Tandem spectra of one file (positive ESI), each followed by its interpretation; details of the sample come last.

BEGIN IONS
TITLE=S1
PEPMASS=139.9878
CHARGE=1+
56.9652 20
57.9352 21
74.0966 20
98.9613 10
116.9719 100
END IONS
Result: Reads as inorganic or metal-containing ion. Estimated probability 0.80. Observed at 3.9 min.

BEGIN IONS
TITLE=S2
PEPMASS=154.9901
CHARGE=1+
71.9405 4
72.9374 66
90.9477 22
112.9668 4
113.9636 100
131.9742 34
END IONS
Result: Reads as inorganic or metal-containing ion. Estimated probability 0.80. Observed at 4.2 min.

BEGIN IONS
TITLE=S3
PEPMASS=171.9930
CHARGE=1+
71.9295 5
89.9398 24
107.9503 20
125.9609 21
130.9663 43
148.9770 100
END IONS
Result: Reads as inorganic or metal-containing ion. Estimated probability 0.80. Observed at 3.8 min.

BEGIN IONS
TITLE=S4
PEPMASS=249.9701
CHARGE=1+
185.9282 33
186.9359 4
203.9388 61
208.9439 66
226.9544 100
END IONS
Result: Reads as inorganic or metal-containing ion. Estimated probability 0.80. Observed at 3.8 min.

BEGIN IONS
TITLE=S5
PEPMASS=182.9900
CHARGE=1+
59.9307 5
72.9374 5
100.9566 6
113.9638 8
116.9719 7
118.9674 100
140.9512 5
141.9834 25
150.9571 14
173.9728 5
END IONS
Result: Reads as inorganic or metal-containing ion. Estimated probability 0.80. Observed at 4.0 min.

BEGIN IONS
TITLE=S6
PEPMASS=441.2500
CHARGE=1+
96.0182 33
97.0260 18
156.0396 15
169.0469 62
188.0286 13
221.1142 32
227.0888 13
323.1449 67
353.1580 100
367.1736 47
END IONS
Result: Best ion formula, uncertain: C24H33N4O4+. A better scan would help confirm this. Observed at 4.5 min.

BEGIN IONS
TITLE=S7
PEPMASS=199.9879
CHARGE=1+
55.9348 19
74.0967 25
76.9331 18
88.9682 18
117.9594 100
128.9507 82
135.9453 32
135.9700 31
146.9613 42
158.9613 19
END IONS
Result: Reads as inorganic or metal-containing ion. Estimated probability 0.80. Observed at 3.8 min.

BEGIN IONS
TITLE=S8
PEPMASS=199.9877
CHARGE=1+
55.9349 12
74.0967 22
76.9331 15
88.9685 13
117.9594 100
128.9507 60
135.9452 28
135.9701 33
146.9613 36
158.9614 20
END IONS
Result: Reads as inorganic or metal-containing ion. Estimated probability 0.80. Observed at 4.3 min.

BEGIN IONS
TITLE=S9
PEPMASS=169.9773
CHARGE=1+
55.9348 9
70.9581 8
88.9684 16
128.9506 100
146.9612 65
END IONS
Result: Reads as inorganic or metal-containing ion. Estimated probability 0.80. Observed at 4.3 min.

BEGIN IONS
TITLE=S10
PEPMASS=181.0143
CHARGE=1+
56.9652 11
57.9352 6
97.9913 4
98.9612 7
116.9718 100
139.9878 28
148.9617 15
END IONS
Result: Reads as inorganic or metal-containing ion. Estimated probability 0.80. Observed at 4.8 min.

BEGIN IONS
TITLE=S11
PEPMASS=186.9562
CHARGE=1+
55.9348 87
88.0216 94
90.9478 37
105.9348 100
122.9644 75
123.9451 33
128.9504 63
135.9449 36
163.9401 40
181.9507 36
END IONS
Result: Reads as inorganic or metal-containing ion. Estimated probability 0.80. Observed at 3.9 min.

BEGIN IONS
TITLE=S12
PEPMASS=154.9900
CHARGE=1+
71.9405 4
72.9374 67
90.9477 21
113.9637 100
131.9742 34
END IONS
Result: Reads as inorganic or metal-containing ion. Estimated probability 0.80. Observed at 3.7 min.

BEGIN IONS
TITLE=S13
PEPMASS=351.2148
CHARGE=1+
67.0544 38 C5H7+
71.0861 29 C5H11+
81.0700 34 C6H9+
93.0703 24 C7H9+
95.0858 30 C7H11+
99.0805 18 C6H11O+
107.0857 25 C8H11+
133.1017 19 C10H13+
277.2163 23 C18H29O2+ (H3NaO3 lost)
351.2154 100 C18H32NaO5+ precursor
END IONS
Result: Best ion formula, uncertain: C18H32NaO5+. Estimated probability 0.72. Observed at 4.7 min.

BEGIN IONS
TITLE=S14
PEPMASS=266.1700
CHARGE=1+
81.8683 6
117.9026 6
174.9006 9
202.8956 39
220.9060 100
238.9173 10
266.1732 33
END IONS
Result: Reads as inorganic or metal-containing ion. Estimated probability 0.80. Observed at 4.3 min.

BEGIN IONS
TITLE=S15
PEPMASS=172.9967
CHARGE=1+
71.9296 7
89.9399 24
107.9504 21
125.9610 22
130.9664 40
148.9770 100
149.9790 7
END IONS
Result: Reads as inorganic or metal-containing ion. Estimated probability 0.80. Observed at 4.0 min.

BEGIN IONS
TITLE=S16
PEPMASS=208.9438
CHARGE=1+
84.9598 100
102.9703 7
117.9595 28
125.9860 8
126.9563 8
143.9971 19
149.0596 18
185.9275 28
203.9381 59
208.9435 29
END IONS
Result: Reads as inorganic or metal-containing ion. Estimated probability 0.80. Observed at 3.6 min.

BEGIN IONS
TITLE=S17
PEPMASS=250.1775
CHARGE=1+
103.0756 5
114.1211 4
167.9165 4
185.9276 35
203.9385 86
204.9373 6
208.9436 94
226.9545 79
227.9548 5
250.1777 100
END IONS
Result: Reads as inorganic or metal-containing ion. Estimated probability 0.80. Observed at 4.7 min.

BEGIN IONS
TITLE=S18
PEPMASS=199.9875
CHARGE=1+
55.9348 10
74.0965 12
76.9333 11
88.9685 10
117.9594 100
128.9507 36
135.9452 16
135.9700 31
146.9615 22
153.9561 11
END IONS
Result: Reads as inorganic or metal-containing ion. Estimated probability 0.80. Observed at 4.8 min.

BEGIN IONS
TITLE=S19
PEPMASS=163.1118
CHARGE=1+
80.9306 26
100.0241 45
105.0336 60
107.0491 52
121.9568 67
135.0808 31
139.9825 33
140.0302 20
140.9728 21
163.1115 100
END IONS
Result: Ion formula C11H15O+; adduct and structure open. Observed at 4.3 min.

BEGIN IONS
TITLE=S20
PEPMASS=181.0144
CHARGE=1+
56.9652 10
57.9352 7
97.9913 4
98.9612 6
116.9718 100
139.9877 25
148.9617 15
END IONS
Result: Reads as inorganic or metal-containing ion. Estimated probability 0.80. Observed at 4.2 min.

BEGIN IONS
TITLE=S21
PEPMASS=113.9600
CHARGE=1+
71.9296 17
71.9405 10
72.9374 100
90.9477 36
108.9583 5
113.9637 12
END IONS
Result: Reads as inorganic or metal-containing ion. Estimated probability 0.80. Observed at 4.5 min.

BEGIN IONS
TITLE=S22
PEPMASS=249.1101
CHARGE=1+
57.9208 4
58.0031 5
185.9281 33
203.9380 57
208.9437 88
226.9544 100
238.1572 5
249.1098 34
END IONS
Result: Reads as inorganic or metal-containing ion. Estimated probability 0.80. Observed at 3.5 min.

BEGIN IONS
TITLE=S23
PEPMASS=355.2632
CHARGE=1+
81.0700 14 C6H9+
93.0699 16 C7H9+
95.0854 9 C7H11+
107.0855 10 C8H11+
145.1013 9 C11H13+
159.1169 31 C12H15+
199.1482 11 C15H19+
294.2426 33
295.2456 13
355.2636 100 C24H35O2+ precursor
END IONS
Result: Best ion formula, uncertain: C24H35O2+. Estimated probability 0.90. Observed at 4.7 min.
Ranked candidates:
Apocholic acid, CC(CCC(=O)O)C1CCC2=C3CCC4CC(O)CCC4(C)C3CC(O)C21C as [M+H-2H2O]+ (0.09)
CC12CCCC1C1C(=O)C=C3CC(O)C(C4=CCCC4)CC3(C)C1CC2 as [M+H]+ (0.05)
something else (0.86)

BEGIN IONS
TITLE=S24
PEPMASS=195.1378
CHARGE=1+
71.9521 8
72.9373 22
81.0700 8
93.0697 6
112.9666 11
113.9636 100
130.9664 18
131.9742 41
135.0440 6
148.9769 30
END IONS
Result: C12H19O2+; most likely C12H18O2 as [M+H]+. No structure assigned. Some main peaks are unassigned, so the spectrum may be mixed. Observed at 4.4 min.

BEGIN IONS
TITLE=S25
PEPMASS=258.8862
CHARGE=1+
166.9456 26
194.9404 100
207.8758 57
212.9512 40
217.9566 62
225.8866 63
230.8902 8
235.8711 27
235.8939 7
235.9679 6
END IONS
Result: Reads as inorganic or metal-containing ion. Estimated probability 0.80. Observed at 4.1 min.

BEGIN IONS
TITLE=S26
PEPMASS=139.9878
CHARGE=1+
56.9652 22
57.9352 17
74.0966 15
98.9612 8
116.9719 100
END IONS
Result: Reads as inorganic or metal-containing ion. Estimated probability 0.80. Observed at 4.4 min.

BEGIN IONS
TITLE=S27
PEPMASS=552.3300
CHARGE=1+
60.0812 5 C3H10N+
86.0966 17 C5H12N+
104.1070 38 C5H14NO+
124.9997 5 C2H6O4P+
184.0733 100 C5H15NO4P+
END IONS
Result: A weak lead: LPC 18:2;O2, C26H50NO9P, [M+H]+. Estimated probability 0.91. Observed at 4.5 min.

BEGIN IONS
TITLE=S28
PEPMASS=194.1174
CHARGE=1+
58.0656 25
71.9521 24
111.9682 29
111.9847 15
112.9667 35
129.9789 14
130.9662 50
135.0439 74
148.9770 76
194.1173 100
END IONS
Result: Ion formula C11H16NO2+; adduct and structure open. Some main peaks are unassigned, so the spectrum may be mixed. Observed at 4.1 min.

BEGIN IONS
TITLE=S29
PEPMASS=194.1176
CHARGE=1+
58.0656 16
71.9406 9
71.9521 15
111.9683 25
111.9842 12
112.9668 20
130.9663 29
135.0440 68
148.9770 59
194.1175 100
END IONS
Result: Tentatively (4-carboxyphenyl)methyl-trimethylazanium, C[N+](C)(C)Cc1ccc(C(=O)O)cc1 (C11H16NO2, [M]+). Observed at 3.6 min.

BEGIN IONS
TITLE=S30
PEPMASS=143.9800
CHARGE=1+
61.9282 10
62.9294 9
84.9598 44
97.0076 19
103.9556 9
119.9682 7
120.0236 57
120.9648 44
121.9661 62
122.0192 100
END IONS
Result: Reads as inorganic or metal-containing ion. Estimated probability 0.80. Observed at 4.4 min.

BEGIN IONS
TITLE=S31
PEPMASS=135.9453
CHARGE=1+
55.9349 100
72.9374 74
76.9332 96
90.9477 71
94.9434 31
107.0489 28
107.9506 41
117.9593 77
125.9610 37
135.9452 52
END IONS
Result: Reads as inorganic or metal-containing ion. Estimated probability 0.80. Observed at 3.8 min.

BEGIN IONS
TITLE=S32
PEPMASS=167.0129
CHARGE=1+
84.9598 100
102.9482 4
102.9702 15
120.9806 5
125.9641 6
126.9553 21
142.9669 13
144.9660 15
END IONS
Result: Reads as inorganic or metal-containing ion. Estimated probability 0.80. Observed at 4.0 min.

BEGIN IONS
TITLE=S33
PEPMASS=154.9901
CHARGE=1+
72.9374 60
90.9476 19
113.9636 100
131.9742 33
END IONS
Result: Reads as inorganic or metal-containing ion. Estimated probability 0.80. Observed at 4.8 min.

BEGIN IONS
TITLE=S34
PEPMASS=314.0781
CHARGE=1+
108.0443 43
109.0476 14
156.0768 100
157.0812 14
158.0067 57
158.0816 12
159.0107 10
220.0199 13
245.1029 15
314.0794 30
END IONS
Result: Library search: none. No confident formula. Fragments with one fitting formula: 158.0816 C7H12NO3+, 156.0768 C6H10N3O2+, 108.0443 C6H6NO+. Observed at 3.6 min.

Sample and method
Organism: Mus musculus
Mass spectrometer: Q Exactive
Sex: female
Material: uterine cervix
Extract: methanol-water (1:1)
Method: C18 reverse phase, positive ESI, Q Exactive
Title: ABX 3D Mouse Plates 17-21
MassIVE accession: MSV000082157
